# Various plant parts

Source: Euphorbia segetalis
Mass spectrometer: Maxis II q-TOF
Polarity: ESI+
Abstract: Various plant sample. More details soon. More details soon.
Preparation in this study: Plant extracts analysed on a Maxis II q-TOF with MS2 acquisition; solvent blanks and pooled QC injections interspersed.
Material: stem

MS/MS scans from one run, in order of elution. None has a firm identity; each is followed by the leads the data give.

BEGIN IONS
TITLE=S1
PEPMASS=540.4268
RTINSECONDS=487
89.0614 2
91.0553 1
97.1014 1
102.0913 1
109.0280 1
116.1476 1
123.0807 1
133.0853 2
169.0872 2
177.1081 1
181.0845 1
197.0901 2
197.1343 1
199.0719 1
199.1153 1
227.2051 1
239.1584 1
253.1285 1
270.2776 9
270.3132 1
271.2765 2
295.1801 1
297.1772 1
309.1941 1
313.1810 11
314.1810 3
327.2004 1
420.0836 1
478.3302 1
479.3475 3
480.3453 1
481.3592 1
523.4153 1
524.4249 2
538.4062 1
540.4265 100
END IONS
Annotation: Tentative composition C31H58NO6+. This spectrum alone may not be enough to confirm it.

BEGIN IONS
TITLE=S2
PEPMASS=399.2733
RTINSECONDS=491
81.0731 2
153.0548 100 C8H9O3+
154.0574 12
171.0632 22 C8H11O4+
172.0695 3
196.0974 3
227.1266 39 C12H19O4+
228.1306 4
252.1573 2
283.1896 15 C16H27O4+
339.2597 3
380.3661 2
END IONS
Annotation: Tentative composition C22H39O6+. Another ion of the same compound would help confirm this.

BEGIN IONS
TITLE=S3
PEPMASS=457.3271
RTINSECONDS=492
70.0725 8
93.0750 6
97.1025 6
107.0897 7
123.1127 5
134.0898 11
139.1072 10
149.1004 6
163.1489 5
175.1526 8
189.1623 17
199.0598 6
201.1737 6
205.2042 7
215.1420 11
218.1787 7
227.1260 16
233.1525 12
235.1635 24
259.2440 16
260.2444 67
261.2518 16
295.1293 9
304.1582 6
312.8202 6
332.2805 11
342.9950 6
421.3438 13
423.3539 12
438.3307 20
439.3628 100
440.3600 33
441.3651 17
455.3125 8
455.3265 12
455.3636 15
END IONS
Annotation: Low-mass fragments fit 163.1489 C12H19+, 97.1025 C7H13+. No confident formula. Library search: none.

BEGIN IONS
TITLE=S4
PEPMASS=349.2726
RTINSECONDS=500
85.0667 4
93.0722 4
109.1012 3
111.0802 6 C7H11O+
121.0998 6 C9H13+
123.1159 3
135.0799 3
135.1170 5 C10H15+
145.1035 6
147.1157 4 C11H15+
157.0988 5
159.1206 5
161.1011 3
161.1305 4
173.1319 5 C13H17+
175.1128 4 C12H15O+
175.1452 6
193.1602 3
201.1255 3
201.1657 3
215.1456 3
215.1832 5
225.1637 4
230.1417 4
233.1914 4
243.2091 4 C18H27+
245.1914 4 C17H25O+
257.2242 5 C19H29+
261.2150 5
285.2204 29 C20H29O+
286.2228 8
303.2304 100 C20H31O2+
303.2859 3
304.2352 25
331.2614 6 C22H35O2+
349.2682 7
END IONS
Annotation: C22H37O3+; most likely C22H36O3 as [M+H]+. No structure assigned.

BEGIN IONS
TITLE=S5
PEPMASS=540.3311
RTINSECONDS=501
107.0494 12 C7H7O+
121.1016 2
149.0948 11 C10H13O+
157.1006 3
175.1153 2
195.1162 6 C15H15+
197.0944 7 C14H13O+
209.1333 5 C16H17+
211.1442 2
213.1280 2
221.1312 2
223.1104 3
223.1459 2
237.1261 18 C17H17O+
237.1623 3
238.1311 3
241.1217 3
251.1776 12 C19H23+
252.1823 2
261.1617 3
269.1889 17 C19H25O+
270.1913 3
279.1725 100 C20H23O+
280.1763 21
297.1834 21 C20H25O2+
298.1867 5
313.1780 3
357.2064 3
523.3049 9 C32H43O6+
524.3097 3
END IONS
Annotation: C32H46NO6+; most likely C32H42O6 as [M+NH4]+. No structure assigned. Likely class: Prenol lipids. A better scan would help confirm this.

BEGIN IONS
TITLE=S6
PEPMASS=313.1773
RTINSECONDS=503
93.0700 5 C7H9+
97.0994 3 C7H13+
99.0451 11 C5H7O2+
109.1031 4
123.0443 8 C7H7O2+
123.0829 10
127.0381 18 C6H7O3+
133.1005 4 C10H13+
135.0818 4 C9H11O+
145.1010 4 C11H13+
147.0793 4 C10H11O+
163.1101 5 C11H15O+
165.0966 3
171.0787 6 C12H11O+
173.1305 5 C13H17+
181.0989 4 C14H13+
183.1130 4
191.1067 9 C12H15O2+
193.1008 5 C15H13+
195.1168 6 C15H15+
197.1305 4 C15H17+
199.1127 4 C14H15O+
201.1248 7 C14H17O+
207.1152 4 C16H15+
211.1364 3
213.1321 4
219.1368 4 C14H19O2+
225.1242 6
235.1135 6 C17H15O+
253.1174 5
255.1341 3
267.1743 12 C19H23O+
285.1807 6
295.1657 18 C20H23O2+
297.1844 18
313.1789 100 precursor
END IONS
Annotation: Tentative composition C20H25O3+. A better scan would help confirm this.

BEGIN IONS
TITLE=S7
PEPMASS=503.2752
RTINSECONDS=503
133.0639 5
151.0708 3 C7H12NaO2+
168.0326 2
179.0674 19 C8H12NaO3+
180.0744 3
189.0887 3
197.0795 76
198.0835 10
199.0858 5
215.0894 7
235.1287 2
239.0890 18
240.0925 3
253.1419 52
254.1428 9
255.1568 3
257.1018 7
271.1532 2
313.1624 54
313.2241 2
314.1651 9
315.1668 2
337.1763 56
338.1773 11
355.1837 2
365.2657 2
369.2267 9
370.2285 3
425.2902 36
426.2924 9
427.2941 2
469.3615 2
485.3122 2
503.2742 100 precursor
END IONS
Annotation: Tentative composition C30H40NaO5+. A better scan would help confirm this.

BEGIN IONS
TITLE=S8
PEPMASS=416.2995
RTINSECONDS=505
125.0595 6 C7H9O2+
135.0434 3
153.0538 29 C8H9O3+
154.0577 3
155.0694 5 C8H11O3+
171.0647 84 C8H11O4+
172.0665 12
189.0744 3
190.0726 2
209.1152 3
227.1268 100 C12H19O4+
228.1304 16
229.1355 4
284.1849 2
339.2514 9 C20H35O4+
340.2560 2
END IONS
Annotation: Tentative composition C22H42NO6+. Likely class: Carboxylic acids and derivatives. A better scan would help confirm this.

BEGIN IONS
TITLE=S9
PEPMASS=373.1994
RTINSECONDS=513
109.0715 3
109.1035 3
123.0436 4
123.0815 7 C8H11O+
133.1022 3
147.0801 2
149.0949 8 C10H13O+
151.0721 3
157.1013 2
159.0783 2
161.1322 2
171.1173 4 C13H15+
177.0892 3
189.1248 5 C13H17O+
191.0983 3
191.1377 3
199.1117 18 C14H15O+
200.1144 4
207.1156 3
211.1134 5 C15H15O+
217.1205 33 C14H17O2+
218.1242 5
225.1232 5
253.1255 9
267.1716 11 C19H23O+
277.1587 7 C20H21O+
285.1810 4
295.1663 35 C20H23O2+
295.2940 4
296.1704 6
313.1783 100 C20H25O3+
314.1817 24
335.2170 5
355.1895 5 C22H27O4+
371.3212 2
373.2019 4 precursor
END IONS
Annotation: Tentative composition C22H29O5+.

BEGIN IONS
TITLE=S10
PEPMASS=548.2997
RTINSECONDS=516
111.0446 4
119.0855 100 C9H11+
120.0890 11
133.0642 21 C9H9O+
134.0693 3
135.0807 4 C9H11O+
235.1463 4 C18H19+
243.1009 3
263.1264 29 C15H19O4+
264.1284 4
307.1172 6 C16H19O6+
397.2010 12 C24H29O5+
398.2026 4
411.1778 8 C24H27O6+
531.2745 47 C33H39O6+
532.2743 16 C32H38NO6+
533.2813 4
END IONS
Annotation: C33H42NO6+; most likely C33H38O6 as [M+NH4]+. No structure assigned.

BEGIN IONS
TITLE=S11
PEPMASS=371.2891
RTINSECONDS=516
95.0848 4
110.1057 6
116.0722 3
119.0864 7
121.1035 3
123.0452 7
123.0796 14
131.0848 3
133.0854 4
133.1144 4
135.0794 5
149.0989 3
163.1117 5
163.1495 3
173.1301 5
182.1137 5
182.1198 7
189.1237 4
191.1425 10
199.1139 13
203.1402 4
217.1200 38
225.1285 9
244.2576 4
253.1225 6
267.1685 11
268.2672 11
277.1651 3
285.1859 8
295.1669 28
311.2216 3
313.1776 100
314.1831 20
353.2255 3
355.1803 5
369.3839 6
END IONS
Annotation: Composition C20H39N2O4+; not identified further. A better scan would help confirm this. Much of the strong signal is not assigned to this ion.

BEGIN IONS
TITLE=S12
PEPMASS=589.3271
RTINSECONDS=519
119.0871 10 C9H11+
135.0802 15 C9H11O+
148.0444 10
159.0856 12
161.0907 11 C6H13N2O3+
177.0898 14 C11H13O2+
187.0666 9
195.1099 9
205.0857 28 C12H13O3+
210.1062 8
223.0933 88 C7H15N2O6+
227.1005 8 C10H15N2O4+
241.1049 24 C12H17O5+
242.1119 10
251.0912 12 C13H15O5+
265.1529 17 C14H21N2O3+
269.1003 9 C13H17O6+
279.1621 30
283.1135 100 C21H15O+
284.1157 19
285.1267 12 C21H17O+
291.1553 9
293.1464 16 C15H21N2O4+
325.1217 11 C23H17O2+
339.1813 48
340.2005 8
341.1881 16
399.2116 10 C24H31O5+
407.2379 8
511.3231 20
512.3121 8 C34H42NO3+
512.3591 20
512.4196 12
513.3579 20
587.5286 9
589.3322 37 precursor
END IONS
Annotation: Tentative composition C35H45N2O6+. Another ion of the same compound would help confirm this.

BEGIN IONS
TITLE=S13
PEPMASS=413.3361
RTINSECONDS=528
113.1307 3
121.0964 2
136.1112 8 C9H14N+
153.0547 7 C8H9O3+
155.1074 4
164.1083 6 C10H14NO+
168.1000 2
171.0661 13 C8H11O4+
182.1161 6 C10H16NO2+
190.0840 12 C11H12NO2+
200.1286 5 C10H18NO3+
208.0972 10 C11H14NO3+
209.1164 4 C12H17O3+
210.1110 100 C11H16NO3+
211.1155 11
226.1094 10
227.1253 10 C12H19O4+
228.1219 83 C11H18NO4+
229.1265 7
229.1526 3
264.1603 8
266.1734 93
267.1782 16
282.1680 15
283.1788 3
284.1860 25 C15H26NO4+
285.1840 4
322.2412 3
323.2408 2
339.2529 2
396.3103 14 C23H42NO4+
397.3040 4 C22H41N2O4+
411.3102 2
END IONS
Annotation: C23H45N2O4+; most likely C23H41NO4 as [M+NH4]+. No structure assigned.

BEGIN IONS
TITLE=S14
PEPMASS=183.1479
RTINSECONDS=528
72.0844 49
81.0720 2
85.0691 5
89.9771 4
96.0767 2
97.0788 3
113.9640 4
118.0487 2
123.0772 3
125.0321 3
125.1077 3
126.0723 3
141.9558 5
147.1212 2
149.9873 4
152.0809 3
155.9589 2
156.1376 100 C9H18NO+
157.1393 5
165.0639 4
166.0595 7
166.1005 2
167.1114 3
177.9722 3
183.1496 25 precursor
END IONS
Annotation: C10H19N2O+; most likely C10H18N2O as [M+H]+. No structure assigned. A better scan would help confirm this.

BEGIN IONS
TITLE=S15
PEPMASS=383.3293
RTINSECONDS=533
91.0542 7 C7H7+
95.0878 14
105.0705 13 C8H9+
107.0868 11 C8H11+
119.0847 29 C9H11+
121.1001 28 C9H13+
122.1067 9
133.0997 8 C10H13+
134.0992 6
135.1140 12
145.1009 10 C11H13+
147.1141 21
149.1337 23 C11H17+
150.1396 7
161.1329 52 C12H17+
162.1330 8
163.1471 29 C12H19+
173.1314 10 C13H17+
175.1481 55 C13H19+
177.1706 5
179.1423 12 C12H19O+
189.1633 26 C14H21+
191.1442 8 C13H19O+
191.1789 100 C14H23+
191.2183 8
192.1819 13
193.1551 10
201.1644 7 C15H21+
203.1750 21
217.1944 5 C16H25+
287.2381 7 C20H31O+
365.3217 30 C27H41+
366.3183 9
381.2894 7
381.3314 7
383.3311 83 precursor
END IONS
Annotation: Composition C27H43O+; not identified further. A better scan would help confirm this.

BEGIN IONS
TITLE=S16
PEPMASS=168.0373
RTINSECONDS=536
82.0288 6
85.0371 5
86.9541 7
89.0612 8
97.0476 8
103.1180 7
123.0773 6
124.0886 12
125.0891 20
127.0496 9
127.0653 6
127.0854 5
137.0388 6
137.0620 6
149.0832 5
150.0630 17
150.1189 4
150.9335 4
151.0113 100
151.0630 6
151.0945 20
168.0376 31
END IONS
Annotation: Losses from the precursor: NH3 to 151.0113. No confident formula. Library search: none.
